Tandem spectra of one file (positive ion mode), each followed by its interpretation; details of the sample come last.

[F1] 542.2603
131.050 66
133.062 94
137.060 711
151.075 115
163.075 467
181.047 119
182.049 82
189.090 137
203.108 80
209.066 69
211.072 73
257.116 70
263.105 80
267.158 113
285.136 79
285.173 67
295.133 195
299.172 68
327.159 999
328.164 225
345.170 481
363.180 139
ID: The ion is C26H40NO11+. Eluted at 3.0 min.

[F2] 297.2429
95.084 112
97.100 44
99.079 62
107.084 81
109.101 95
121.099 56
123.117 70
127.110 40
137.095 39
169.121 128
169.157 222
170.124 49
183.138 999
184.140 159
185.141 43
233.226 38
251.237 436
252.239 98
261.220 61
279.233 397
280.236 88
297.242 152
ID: Ion formula probably C18H33O3+. Another ion of the same compound would help confirm this. Eluted at 6.4 min.
Annotated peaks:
- 297.242: C18H33O3+ (precursor)
- 279.233: C18H31O2+ (loss of H2O)
- 251.237: C17H31O+ (loss of CH2O2)
- 183.138: C11H19O2+
- 123.117: C9H15+
- 109.101: C8H13+

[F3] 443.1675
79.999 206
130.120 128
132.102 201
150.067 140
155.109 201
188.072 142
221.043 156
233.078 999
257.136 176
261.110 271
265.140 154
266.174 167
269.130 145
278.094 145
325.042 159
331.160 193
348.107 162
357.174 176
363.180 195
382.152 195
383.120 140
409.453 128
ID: Ranked ion formulas (unconfirmed): C23H27N2O5S+ 0.12. Eluted at 1.2 min.

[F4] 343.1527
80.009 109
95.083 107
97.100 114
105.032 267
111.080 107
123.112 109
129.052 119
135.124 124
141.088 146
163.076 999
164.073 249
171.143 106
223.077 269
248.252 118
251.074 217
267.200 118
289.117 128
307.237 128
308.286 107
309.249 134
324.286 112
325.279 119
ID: Ion formula probably C20H23O5+. A better scan would help confirm this. Some main peaks are unassigned, so the spectrum may be mixed. Eluted at 5.9 min.

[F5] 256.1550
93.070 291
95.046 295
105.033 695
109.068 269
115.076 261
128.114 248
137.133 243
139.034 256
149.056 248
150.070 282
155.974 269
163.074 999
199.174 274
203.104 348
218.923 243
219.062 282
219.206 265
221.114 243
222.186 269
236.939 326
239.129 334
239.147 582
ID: Ion formula probably C13H22NO4+. This spectrum alone may not be enough to confirm it. Some main peaks are unassigned, so the spectrum may be mixed. Eluted at 1.7 min.

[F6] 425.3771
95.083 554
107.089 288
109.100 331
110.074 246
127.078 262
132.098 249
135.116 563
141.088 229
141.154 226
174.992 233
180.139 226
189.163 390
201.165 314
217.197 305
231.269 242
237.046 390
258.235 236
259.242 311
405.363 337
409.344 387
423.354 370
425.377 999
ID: Ion formula probably C30H49O+. A better scan would help confirm this. Some main peaks are unassigned, so the spectrum may be mixed. Eluted at 8.4 min.

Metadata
Organism or sample type: Homo sapiens
Mass spectrometer: maXis
Preparation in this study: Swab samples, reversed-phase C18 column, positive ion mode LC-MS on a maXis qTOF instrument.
Material: skin swab, head
Method: C18 column, positive mode, maXis
Study: Surferbiome Morocco
Repository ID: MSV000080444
